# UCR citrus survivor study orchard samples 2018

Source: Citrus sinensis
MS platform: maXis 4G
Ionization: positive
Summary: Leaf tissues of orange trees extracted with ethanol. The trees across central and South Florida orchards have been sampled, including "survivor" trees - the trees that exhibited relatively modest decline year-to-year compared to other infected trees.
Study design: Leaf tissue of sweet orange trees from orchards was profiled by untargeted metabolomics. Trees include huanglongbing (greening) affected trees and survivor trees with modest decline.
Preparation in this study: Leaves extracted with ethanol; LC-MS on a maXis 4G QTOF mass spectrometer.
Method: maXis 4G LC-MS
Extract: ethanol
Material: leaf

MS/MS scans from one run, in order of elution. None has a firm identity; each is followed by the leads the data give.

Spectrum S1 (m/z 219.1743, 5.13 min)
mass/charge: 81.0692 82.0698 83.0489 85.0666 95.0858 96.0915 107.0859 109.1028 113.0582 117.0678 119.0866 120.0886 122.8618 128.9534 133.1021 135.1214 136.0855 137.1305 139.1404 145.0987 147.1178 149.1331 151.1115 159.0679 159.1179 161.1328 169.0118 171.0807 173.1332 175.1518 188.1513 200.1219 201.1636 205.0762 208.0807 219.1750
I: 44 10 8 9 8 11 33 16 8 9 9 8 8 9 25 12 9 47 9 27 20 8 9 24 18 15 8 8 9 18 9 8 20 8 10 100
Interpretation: Ion formula C15H23O+; adduct and structure open.

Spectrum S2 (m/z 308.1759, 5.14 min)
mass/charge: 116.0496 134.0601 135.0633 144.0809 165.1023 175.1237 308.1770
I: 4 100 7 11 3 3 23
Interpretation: [M+H]+ of C19H21N3O, probably Evodiamide, CNc1ccccc1C(=O)N(C)CCc1c[nH]c2ccccc12. Estimated probability 0.74.
Structure candidates for C19H21N3O [M+H]+, most likely first: Evodiamide, CNc1ccccc1C(=O)N(C)CCc1c[nH]c2ccccc12 (0.74); not listed (0.26)
Annotated peaks: 134.0601 C8H8NO+ from *C(=O)c1ccccc1NC; 144.0809 C10H10N+ from *CCc1c[nH]c2ccccc12; 308.1770 precursor

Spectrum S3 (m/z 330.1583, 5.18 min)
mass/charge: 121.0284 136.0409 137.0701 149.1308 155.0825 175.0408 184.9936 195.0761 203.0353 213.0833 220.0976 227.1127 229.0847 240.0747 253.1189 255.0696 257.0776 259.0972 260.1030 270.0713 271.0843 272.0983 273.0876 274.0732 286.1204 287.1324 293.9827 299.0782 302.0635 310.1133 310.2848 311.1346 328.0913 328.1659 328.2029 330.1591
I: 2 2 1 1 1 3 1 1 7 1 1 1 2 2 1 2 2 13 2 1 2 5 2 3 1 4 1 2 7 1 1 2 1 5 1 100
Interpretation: Best ion formula, uncertain: C19H21N3NaO+. This ion alone may not settle the call.

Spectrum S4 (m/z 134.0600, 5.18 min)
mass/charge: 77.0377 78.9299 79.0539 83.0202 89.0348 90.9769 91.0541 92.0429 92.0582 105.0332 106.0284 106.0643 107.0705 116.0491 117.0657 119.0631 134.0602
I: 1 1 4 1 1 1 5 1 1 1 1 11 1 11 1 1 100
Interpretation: C8H8NO+; most likely C8H7NO as [M+H]+. No structure assigned. A better scan would help confirm this. Estimated probability 0.81.
Structure candidates for C8H7NO [M+H]+, most likely first: Isoindolin-1-one, OC1=NCc2ccccc21 (0.19); not listed (0.81)
Annotated peaks: 77.0377 C6H5+ (C2H3NO lost); 79.0539 C6H7+ (C2HNO lost); 91.0541 C7H7+ (HNCO lost); 105.0332 C7H5O+ (CH3N lost); 106.0284 C6H4NO+ (C2H4 lost); 106.0643 C7H8N+ (CO lost); 116.0491 C8H6N+ (H2O lost); 134.0602 precursor

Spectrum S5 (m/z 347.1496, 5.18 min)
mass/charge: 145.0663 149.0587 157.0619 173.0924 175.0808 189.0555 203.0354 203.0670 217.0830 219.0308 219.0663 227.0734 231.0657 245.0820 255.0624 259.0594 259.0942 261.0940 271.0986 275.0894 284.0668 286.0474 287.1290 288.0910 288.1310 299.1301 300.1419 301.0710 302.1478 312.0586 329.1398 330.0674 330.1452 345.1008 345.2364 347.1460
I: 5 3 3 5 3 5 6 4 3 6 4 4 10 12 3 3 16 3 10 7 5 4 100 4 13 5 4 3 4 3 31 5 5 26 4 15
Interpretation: Best ion formula, uncertain: C19H23O6+. This ion alone may not settle the call. Estimated probability 0.69.
Annotated peaks: 189.0555 C11H9O3+ (C8H14O3 lost); 231.0657 C13H11O4+ (C6H12O2 lost); 245.0820 C14H13O4+ (C5H10O2 lost); 287.1290 C17H19O4+ (C2H4O2 lost); 347.1460 precursor

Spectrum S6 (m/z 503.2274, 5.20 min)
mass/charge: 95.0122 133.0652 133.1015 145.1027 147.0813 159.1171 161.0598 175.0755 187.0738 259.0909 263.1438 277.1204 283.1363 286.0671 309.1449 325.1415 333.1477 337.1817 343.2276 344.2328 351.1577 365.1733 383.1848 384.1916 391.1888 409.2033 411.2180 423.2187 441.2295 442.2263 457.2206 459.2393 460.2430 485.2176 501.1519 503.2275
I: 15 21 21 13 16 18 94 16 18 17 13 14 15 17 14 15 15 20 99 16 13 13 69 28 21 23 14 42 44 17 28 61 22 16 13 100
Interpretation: C27H35O9+; most likely C27H34O9 as [M+H]+. No structure assigned.

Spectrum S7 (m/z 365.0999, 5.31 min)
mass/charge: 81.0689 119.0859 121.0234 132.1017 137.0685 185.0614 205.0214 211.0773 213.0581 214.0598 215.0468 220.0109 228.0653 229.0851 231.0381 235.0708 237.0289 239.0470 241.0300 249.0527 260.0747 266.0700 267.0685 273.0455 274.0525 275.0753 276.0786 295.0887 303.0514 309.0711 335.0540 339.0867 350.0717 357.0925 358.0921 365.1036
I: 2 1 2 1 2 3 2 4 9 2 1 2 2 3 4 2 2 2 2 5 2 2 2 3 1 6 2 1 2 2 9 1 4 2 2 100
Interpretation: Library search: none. No confident formula. Low-mass fragments fit 132.1017 C6H14NO2+, 119.0859 C9H11+.

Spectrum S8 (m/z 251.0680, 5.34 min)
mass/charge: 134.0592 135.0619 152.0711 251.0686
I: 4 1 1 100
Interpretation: Best ion formula, uncertain: C14H12NaO3+. This ion alone may not settle the call.

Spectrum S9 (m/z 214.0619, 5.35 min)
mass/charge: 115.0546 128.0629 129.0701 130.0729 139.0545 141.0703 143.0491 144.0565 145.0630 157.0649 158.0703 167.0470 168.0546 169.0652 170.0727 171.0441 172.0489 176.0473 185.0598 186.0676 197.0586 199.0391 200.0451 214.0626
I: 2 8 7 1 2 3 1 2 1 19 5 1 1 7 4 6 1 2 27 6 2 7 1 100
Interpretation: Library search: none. No confident formula. Losses from the precursor: CO to 186.0676, CO2 to 170.0727. Low-mass fragments fit 141.0703 C11H9+, 139.0545 C11H7+, 115.0546 C9H7+.

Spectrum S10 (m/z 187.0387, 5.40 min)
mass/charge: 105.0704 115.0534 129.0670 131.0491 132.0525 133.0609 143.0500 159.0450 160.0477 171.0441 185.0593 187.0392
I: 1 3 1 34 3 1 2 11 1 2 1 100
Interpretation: Ion formula C11H7O3+; adduct and structure open. A better scan would help confirm this. Estimated probability 0.90.
Annotated peaks: 115.0534 C9H7+ (C2O3 lost); 131.0491 C9H7O+ (C2O2 lost); 143.0500 C10H7O+ (CO2 lost); 159.0450 C10H7O2+ (CO lost); 187.0392 precursor

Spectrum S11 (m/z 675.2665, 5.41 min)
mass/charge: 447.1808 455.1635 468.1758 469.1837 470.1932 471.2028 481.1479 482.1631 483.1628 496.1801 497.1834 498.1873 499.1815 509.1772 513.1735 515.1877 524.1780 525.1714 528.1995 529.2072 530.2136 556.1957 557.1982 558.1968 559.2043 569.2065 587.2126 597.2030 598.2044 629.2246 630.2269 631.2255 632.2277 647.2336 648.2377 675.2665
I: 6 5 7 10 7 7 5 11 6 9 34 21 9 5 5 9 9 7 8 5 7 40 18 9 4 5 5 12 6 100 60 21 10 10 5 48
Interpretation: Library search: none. No confident formula. Losses from the precursor: C2H4 to 647.2336, C2H6O to 629.2246.

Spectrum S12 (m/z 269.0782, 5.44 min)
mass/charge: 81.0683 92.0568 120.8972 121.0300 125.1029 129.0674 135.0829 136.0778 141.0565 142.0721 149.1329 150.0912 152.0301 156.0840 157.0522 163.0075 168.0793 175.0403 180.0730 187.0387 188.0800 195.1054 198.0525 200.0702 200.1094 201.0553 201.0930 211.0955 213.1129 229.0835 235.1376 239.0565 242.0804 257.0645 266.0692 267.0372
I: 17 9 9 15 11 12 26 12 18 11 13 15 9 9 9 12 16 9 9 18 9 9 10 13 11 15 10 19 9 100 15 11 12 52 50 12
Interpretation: Best ion formula, uncertain: C14H14NaO4+. A better scan would help confirm this. Much of the strong signal is not assigned to this ion.

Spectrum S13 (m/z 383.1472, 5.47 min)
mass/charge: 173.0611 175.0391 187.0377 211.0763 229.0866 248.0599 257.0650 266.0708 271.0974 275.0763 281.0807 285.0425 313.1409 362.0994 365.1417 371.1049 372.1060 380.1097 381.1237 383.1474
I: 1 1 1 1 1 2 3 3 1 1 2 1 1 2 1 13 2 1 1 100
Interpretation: Best ion formula, uncertain: C20H24NaO6+. A better scan would help confirm this.

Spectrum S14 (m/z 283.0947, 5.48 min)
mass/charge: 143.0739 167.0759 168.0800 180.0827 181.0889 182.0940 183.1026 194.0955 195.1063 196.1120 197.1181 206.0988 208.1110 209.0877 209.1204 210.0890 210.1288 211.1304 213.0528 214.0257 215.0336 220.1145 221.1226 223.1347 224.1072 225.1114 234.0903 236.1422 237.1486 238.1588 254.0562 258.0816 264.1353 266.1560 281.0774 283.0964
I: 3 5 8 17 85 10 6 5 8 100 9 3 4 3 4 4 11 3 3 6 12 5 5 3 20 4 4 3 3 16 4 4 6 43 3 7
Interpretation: Ion formula C15H16NaO4+; adduct and structure open. A better scan would help confirm this. Much of the strong signal is not assigned to this ion.

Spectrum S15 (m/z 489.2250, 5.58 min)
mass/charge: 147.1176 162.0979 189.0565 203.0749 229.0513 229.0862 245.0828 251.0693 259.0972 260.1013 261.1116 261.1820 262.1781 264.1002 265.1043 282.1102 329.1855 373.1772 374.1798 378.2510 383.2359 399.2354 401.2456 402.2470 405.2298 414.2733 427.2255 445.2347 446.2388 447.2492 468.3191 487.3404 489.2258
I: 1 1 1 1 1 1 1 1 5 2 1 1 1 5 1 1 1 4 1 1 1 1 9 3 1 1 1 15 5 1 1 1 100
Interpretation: C28H34NaO6+; most likely C28H34O6 as [M+Na]+. No structure assigned. Estimated probability 0.85.
Annotated peaks: 229.0862 C14H13O3+; 259.0972 C15H15O4+; 261.1116 C15H17O4+; 261.1820 C15H26NaO2+; 264.1002 C14H16O5+•; 373.1772 C23H26NaO3+ (C5H8O3 lost); 383.2359 C26H32NaO+ (C2H2O5 lost); 401.2456 C26H34NaO2+ (C2O4 lost); 427.2255 C27H32NaO3+ (CH2O3 lost); 445.2347 C27H34NaO4+ (CO2 lost); 489.2258 precursor

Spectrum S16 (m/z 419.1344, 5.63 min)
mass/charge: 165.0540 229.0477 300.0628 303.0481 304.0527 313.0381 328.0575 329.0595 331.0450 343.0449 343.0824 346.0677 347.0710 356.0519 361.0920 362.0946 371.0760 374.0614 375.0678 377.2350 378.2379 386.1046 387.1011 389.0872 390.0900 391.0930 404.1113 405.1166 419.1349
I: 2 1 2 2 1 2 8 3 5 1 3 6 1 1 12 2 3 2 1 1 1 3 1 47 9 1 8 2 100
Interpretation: Tentatively 7-Hydroxy-3,3',4',5,6,8-hexamethoxyflavone, COc1ccc(-c2oc3c(OC)c(O)c(OC)c(OC)c3c(=O)c2OC)cc1OC or a related isomer (C21H22O9, [M+H]+). Estimated probability 0.53.
Structure candidates for C21H22O9 [M+H]+, most likely first: COc1ccc(-c2oc3c(OC)c(OC)c(OC)c(O)c3c(=O)c2OC)cc1OC (0.30); Natsudaidain, COc1ccc(-c2oc3c(OC)c(OC)c(OC)c(OC)c3c(=O)c2O)cc1OC (0.07); 7-Hydroxy-3,3',4',5,6,8-hexamethoxyflavone, COc1ccc(-c2oc3c(OC)c(O)c(OC)c(OC)c3c(=O)c2OC)cc1OC (0.05); Gardenin A, COc1cc(-c2cc(=O)c3c(O)c(OC)c(OC)c(OC)c3o2)cc(OC)c1OC (0.03); not listed (0.55)
Annotated peaks: 165.0540 C9H9O3+; 328.0575 C17H12O7+•; 331.0450 C16H11O8+ (C5H12O lost); 343.0824 C18H15O7+ (C3H8O2 lost); 346.0677 C17H14O8+•; 361.0920 C18H17O8+ (C3H6O lost); 371.0760 C19H15O8+ (C2H8O lost); 389.0872 C19H17O9+ (C2H6 lost); 404.1113 C20H20O9+•; 419.1349 precursor
